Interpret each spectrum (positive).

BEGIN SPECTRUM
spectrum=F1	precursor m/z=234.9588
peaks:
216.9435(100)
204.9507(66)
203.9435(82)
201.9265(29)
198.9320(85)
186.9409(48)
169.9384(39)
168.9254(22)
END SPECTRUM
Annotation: Likely inorganic or metal-containing ion. (p = 0.80). Retention 0.0 min.

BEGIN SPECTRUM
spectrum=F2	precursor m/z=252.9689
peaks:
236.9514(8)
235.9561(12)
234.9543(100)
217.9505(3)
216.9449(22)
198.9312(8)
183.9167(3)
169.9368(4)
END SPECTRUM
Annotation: Likely inorganic or metal-containing ion. (p = 0.80). Retention 0.1 min.

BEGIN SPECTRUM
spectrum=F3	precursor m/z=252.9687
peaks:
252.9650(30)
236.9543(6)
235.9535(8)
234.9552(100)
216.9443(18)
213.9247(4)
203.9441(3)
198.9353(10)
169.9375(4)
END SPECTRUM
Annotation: Likely inorganic or metal-containing ion. (p = 0.80). Retention 0.2 min.

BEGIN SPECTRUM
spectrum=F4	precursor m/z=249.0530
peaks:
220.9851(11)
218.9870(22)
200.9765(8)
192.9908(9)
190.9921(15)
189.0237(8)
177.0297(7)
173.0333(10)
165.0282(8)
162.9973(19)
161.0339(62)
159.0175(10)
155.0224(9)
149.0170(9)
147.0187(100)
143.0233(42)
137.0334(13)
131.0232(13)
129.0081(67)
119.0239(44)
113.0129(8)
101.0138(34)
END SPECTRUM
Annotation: Probably not a sample metabolite as such: calcium adduct ion, CaC11H14N2Cl+. (p = 0.58). Retention 0.3 min.

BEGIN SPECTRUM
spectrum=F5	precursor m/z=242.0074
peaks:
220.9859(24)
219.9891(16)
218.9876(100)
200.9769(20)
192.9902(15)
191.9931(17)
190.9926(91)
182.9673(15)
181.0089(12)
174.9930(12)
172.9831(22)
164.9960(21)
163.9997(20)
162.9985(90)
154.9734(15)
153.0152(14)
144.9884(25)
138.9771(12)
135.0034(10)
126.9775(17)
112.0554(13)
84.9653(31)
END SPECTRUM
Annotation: Likely inorganic or metal-containing ion. (p = 0.80). Retention 0.3 min.

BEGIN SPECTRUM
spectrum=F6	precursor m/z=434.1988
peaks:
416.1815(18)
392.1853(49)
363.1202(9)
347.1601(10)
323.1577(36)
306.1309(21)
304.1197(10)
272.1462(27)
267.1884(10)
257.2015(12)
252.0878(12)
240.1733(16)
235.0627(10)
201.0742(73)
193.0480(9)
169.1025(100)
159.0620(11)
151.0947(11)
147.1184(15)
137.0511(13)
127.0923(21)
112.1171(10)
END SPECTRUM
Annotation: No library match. No confident formula. Neutral losses: C6H10O5 to 272.1462. Small ions: 169.1025 C13H13+, 147.1184 C11H15+. Retention 0.8 min.

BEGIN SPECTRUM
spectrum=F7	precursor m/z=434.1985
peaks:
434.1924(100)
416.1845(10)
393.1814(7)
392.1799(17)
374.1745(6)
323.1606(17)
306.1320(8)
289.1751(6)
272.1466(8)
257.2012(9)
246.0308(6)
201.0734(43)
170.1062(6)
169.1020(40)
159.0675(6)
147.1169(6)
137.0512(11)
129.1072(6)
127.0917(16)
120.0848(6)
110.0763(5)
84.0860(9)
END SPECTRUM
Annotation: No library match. Ranked ion formulas (unconfirmed): C18H32N3O7S+ (score 0.61, explains 86%). Top candidate: [M+H]+ of C18H31N3O7S. Assuming C18H32N3O7S+: main product ions: 416.1845 C18H30N3O6S+, 392.1799 C17H30NO7S+, 374.1745 C16H28N3O5S+, 323.1606 C16H23N2O5+, 306.1320 C11H20N3O7+, 257.2012 C17H25N2+, 169.1020 C13H13+, 159.0675 C7H11O4+, 147.1169 C11H15+, 120.0848 C5H14NS+. Neutral losses: C6H10O5 to 272.1466. Retention 0.8 min.

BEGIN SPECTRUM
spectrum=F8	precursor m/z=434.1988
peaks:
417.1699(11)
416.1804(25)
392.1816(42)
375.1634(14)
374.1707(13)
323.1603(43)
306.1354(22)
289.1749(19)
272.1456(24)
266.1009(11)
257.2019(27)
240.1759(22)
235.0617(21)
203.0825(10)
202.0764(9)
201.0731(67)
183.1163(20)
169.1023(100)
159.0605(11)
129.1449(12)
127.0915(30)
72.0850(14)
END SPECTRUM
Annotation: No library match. No confident formula. Neutral losses: NH3 to 417.1699, C6H10O5 to 272.1456. Small ions: 169.1023 C13H13+. Retention 1.0 min.

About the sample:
Organism or sample type: Mus musculus
Acquired on: impact
Infection phase: post
Latitude and longitude as deposited: 32.84 N, 117.26 W
Method: LC-MS C18 positive ESI, maXis Impact
Material: feces
Health: Chagas disease (infected)
Time: day 35 post-infection
Treatment: Trypanosoma cruzi infection (CL+Luc)
Extract: 50% methanol
